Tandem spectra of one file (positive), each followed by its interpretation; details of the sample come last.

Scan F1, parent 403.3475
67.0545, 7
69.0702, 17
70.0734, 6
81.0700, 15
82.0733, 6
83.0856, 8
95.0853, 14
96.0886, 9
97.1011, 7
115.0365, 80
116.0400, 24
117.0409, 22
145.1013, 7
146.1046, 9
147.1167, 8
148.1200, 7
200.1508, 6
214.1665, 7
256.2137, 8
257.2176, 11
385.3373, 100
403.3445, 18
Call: Losses from the precursor: H2O to 385.3373. By mass alone: 147.1167 C11H15+, 145.1013 C11H13+, 97.1011 C7H13+, 95.0853 C7H11+, 83.0856 C6H11+, 81.0700 C6H9+, 69.0702 C5H9+, 67.0545 C5H7+. tR 6.1 min.

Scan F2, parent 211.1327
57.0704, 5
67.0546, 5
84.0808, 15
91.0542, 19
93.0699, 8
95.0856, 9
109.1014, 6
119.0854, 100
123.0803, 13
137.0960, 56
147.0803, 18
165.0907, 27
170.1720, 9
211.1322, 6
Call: Losses from the precursor: C2H6O to 165.0907. By mass alone: 137.0960 C9H13O+, 123.0803 C8H11O+, 119.0854 C9H11+, 109.1014 C8H13+, 95.0856 C7H11+, 93.0699 C7H9+, 91.0542 C7H7+. Commonly read as 91.0542 (benzyl or tropylium), though other structures fit. tR 6.2 min.

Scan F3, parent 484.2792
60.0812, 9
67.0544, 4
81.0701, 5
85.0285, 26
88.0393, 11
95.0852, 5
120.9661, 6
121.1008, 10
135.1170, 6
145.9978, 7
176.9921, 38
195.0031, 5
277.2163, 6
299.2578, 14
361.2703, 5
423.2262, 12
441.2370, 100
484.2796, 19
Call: Best ion formula, uncertain: C23H44NNaO6P+. Confidence 0.77. tR 6.2 min.
Fragment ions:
484.2796 C23H44NNaO6P+ (precursor)
441.2370 C21H39NaO6P+
423.2262 C21H37NaO5P+
361.2703 C21H38NaO3+
299.2578 C18H35O3+
277.2163 C18H29O2+
195.0031 C3H9NaO6P+
176.9921 C3H7NaO5P+
145.9978 C2H6NNaO3P+
135.1170 C10H15+
121.1008 C9H13+
95.0852 C7H11+
88.0393 C3H6NO2+
85.0285 C4H5O2+
81.0701 C6H9+
67.0544 C5H7+
60.0812 C3H10N+

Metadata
Source given for the study: environmental samples
Acquired on: Q Exactive
Study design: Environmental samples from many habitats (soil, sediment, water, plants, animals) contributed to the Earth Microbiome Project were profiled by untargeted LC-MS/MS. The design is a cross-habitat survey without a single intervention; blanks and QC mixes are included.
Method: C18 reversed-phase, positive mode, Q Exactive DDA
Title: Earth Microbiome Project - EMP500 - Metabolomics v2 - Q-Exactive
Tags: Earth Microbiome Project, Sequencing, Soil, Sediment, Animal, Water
